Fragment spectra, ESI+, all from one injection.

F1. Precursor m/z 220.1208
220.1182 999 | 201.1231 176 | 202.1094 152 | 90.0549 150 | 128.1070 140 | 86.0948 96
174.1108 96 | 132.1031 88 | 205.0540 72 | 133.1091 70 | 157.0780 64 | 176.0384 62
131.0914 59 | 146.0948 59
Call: Tentative composition C9H18NO5+. This scan alone may not settle the call. RT = 0.7 min

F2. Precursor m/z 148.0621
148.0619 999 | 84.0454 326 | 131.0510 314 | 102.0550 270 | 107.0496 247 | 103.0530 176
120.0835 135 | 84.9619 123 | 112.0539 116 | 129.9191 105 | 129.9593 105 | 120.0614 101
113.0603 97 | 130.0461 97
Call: Ion C5H10NO4+, likely [M+H]+ of C5H9NO4; structure open. RT = 0.7 min

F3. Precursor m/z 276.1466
276.1457 999 precursor | 230.1394 490 C11H20NO4+ (CH2O2 lost) | 258.1355 306 C12H20NO5+ (H2O lost) | 212.1313 112 C11H18NO3+ (CH2O2 + H2O lost) | 88.0398 109 C3H6NO2+ | 214.1489 109
259.1373 100 | 161.0686 89 | 159.1155 70 | 248.1546 66 | 260.1396 66 | 150.0623 63
225.1228 60 | 231.1438 60
Call: Tentative composition C12H22NO6+. This scan alone may not settle the call. Confidence 0.81. RT = 0.8 min

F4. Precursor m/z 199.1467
199.1473 999 precursor | 181.1357 661 C10H17N2O+ (H2O lost) | 182.1413 108 | 152.1327 90 | 137.1055 79 | 152.0972 61
153.1483 55 | 180.0857 52 | 123.0934 47 C7H11N2+ (C3H8O2 lost) | 150.9674 47 | 125.0718 45 C6H9N2O+ (C4H10O lost) | 146.0506 45
156.0675 41 | 120.9985 36
Call: Tentative composition C10H19N2O2+. This scan alone may not settle the call. Confidence 0.83. RT = 0.7 min

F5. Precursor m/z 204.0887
204.0902 999 precursor | 86.0970 937 C5H12N+ | 132.1021 899 C6H14NO2+ (C2O3 lost) | 144.0683 770 C6H10NO3+ (C2H4O2 lost) | 186.0796 692 C8H12NO4+ (H2O lost) | 126.0543 681 C6H8NO2+ (C2H6O3 lost)
138.0567 457 C7H8NO2+ (CH6O3 lost) | 157.1309 379 | 102.0539 318 C4H8NO2+ | 158.1211 262 | 168.0730 251 | 84.0450 201 C4H6NO+
120.0827 184 | 148.9535 184
Call: Tentative composition C8H14NO5+. Confidence 0.86. RT = 0.7 min

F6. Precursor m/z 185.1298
185.1301 999 precursor | 167.1199 790 C9H15N2O+ (H2O lost) | 138.1121 230 | 123.0927 199 C7H11N2+ (C2H6O2 lost) | 137.1095 160 C8H13N2+ (CH4O2 lost) | 149.0747 150
144.0649 115 | 168.1230 113 | 148.0407 103 | 86.0955 89 C5H12N+ (C4H5NO2 lost) | 126.0569 89 C6H8NO2+ (C3H9N lost) | 171.1310 89
129.1009 84 | 163.0605 84
Call: Tentative composition C9H17N2O2+. Confidence 0.59. RT = 0.8 min

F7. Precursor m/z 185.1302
185.1300 999 precursor | 167.1197 878 C9H15N2O+ (H2O lost) | 138.1162 211 | 168.1219 147 | 140.0723 97 C7H10NO2+ (C2H7N lost) | 123.0921 91 C7H11N2+ (C2H6O2 lost)
137.0725 79 C7H9N2O+ (C2H8O lost) | 139.1211 74 | 98.9753 68 | 161.9713 44 | 159.1120 43 C7H15N2O2+ (C2H2 lost) | 142.9839 40
164.0375 40 | 174.0591 39
Call: Ion C9H17N2O2+, likely [M+H]+ of C9H16N2O2; structure open. Confidence 0.84. RT = 0.7 min

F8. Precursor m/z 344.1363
326.1261 999 C15H20NO7+ (H2O lost) | 166.0891 498 C9H12NO2+ | 308.1198 297 | 344.1361 231 precursor | 280.1188 212 C14H18NO5+ (CH2O2 + H2O lost) | 120.0821 171 C8H10N+
136.0775 171 C8H10NO+ | 165.0593 168 | 148.0769 137 C9H10NO+ | 182.0796 119 | 123.0440 110 C7H7O2+ | 194.0812 107 C10H12NO3+
309.1154 101 | 327.1260 94
Call: Ion C15H22NO8+, likely [M+H]+ of C15H21NO8; structure open. Likely class: Carboxylic acids and derivatives. This scan alone may not settle the call. Confidence 0.93. RT = 0.7 min.
Possible structures for C15H21NO8 [M+H]+ (probability): N-(1-deoxy-fructopyranos-1-yl)-tyrosine betaine, O=C(O)C(Cc1ccc(O)cc1)NCC1(O)OCC(O)C(O)C1O: 0.23 | N-Fructosyl tyrosine, O=C(O)C(Cc1ccc(O)cc1)NCC1(O)OC(CO)C(O)C1O: 0.15 | none of these: 0.62

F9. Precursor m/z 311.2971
311.2974 999 precursor | 265.2538 524 C18H33O+ (C2H6O lost) | 247.2445 460 C18H31+ (C2H8O2 lost) | 296.1143 380 | 263.2372 339 C18H31O+ (C2H8O lost) | 95.0862 328 C7H11+
309.2812 289 | 166.0872 263 | 245.2288 260 C18H29+ (C2H10O2 lost) | 97.1010 220 C7H13+ | 121.1024 202 C9H13+ | 83.0857 189 C6H11+
81.0708 183 C6H9+ | 266.2549 177
Call: Ion C20H39O2+, likely [M+H]+ of C20H38O2; structure open. Likely class: Fatty Acyls. Confidence 0.76. RT = 0.7 min

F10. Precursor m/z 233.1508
233.1499 999 precursor | 86.0960 932 C5H12N+ | 84.0808 221 C5H10N+ | 87.1000 217 | 215.1479 186 | 128.0746 144
132.1036 144 C6H14NO2+ | 102.0877 137 | 199.1449 130 | 120.0782 123 | 140.0683 119 | 124.9983 116
215.0843 112 | 126.0462 102
Call: Ion C10H21N2O4+, likely [M+H]+ of C10H20N2O4; structure open. Likely class: Carboxylic acids and derivatives. Confidence 0.71. RT = 0.7 min

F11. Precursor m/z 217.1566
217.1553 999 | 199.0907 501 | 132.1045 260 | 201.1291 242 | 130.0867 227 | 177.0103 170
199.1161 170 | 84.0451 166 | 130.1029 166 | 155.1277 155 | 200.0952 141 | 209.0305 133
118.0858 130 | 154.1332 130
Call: Tentative composition C10H21N2O3+. This scan alone may not settle the call. RT = 0.8 min

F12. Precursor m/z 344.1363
326.1256 999 C15H20NO7+ (H2O lost) | 166.0876 456 C9H12NO2+ | 120.0806 394 C8H10N+ | 308.1139 268 C15H18NO6+ (2 H2O lost) | 280.1234 241 | 327.1265 161
148.0781 152 C9H10NO+ | 165.0576 128 | 182.0792 113 | 136.0742 106 | 167.0887 100 | 214.0942 81 C6H16NO7+
107.0474 79 | 123.0429 75
Call: Ion C15H22NO8+, likely [M+H]+ of C15H21NO8; structure open. Confidence 0.73. RT = 0.7 min.
Possible structures for C15H21NO8 [M+H]+ (probability): O=C(O)C(Cc1ccccc1)NC(=O)C(O)C(O)C(O)C(O)CO: 0.31 | O=C(O)C(Cc1ccc(O)cc1)NCC(=O)C(O)C(O)C(O)CO: 0.03 | none of these: 0.66

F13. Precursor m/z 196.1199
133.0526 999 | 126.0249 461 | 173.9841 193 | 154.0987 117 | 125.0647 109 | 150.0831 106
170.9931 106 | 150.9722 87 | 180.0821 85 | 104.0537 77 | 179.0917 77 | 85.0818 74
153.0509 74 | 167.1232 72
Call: Tentative composition C7H18NO5+. This scan alone may not settle the call. Much of the strong signal is not assigned to this ion. RT = 0.7 min

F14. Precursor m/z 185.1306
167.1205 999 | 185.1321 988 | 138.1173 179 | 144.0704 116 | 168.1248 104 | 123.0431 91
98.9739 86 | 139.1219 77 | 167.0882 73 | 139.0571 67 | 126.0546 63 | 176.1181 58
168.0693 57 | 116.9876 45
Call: Precursor loses H2O to 167.1205. Tentative formulas, best first: C9H17N2O2+, score 0.72. If C9H17N2O2+: peaks explained: 167.1205 C9H15N2O+, 126.0546 C6H8NO2+. RT = 0.7 min

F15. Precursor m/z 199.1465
181.1360 999 C10H17N2O+ (H2O lost) | 199.1456 607 precursor | 152.1002 97 | 152.1345 82 | 121.0772 58 C7H9N2+ (C3H10O2 lost) | 85.0304 55 C4H5O2+
155.0808 41 C7H11N2O2+ (C3H8 lost) | 84.0452 39 | 128.0260 32 | 84.9605 31 | 158.0937 31 | 137.1061 29
138.1080 29 | 175.9827 29
Call: Ion C10H19N2O2+, likely [M+H]+ of C10H18N2O2; structure open. This scan alone may not settle the call. Confidence 0.73. RT = 0.7 min

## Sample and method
Organism or sample type: Mus musculus
MS platform: maXis
Study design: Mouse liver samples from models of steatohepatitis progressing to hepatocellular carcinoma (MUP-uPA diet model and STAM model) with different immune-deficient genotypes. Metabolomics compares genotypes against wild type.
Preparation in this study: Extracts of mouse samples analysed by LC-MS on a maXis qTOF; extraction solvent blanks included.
Sample metadata: genotype: Cd8a knockout; model: MUP-uPA
Title: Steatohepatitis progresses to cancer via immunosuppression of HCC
Keywords: HCC, NAFLD, NASH
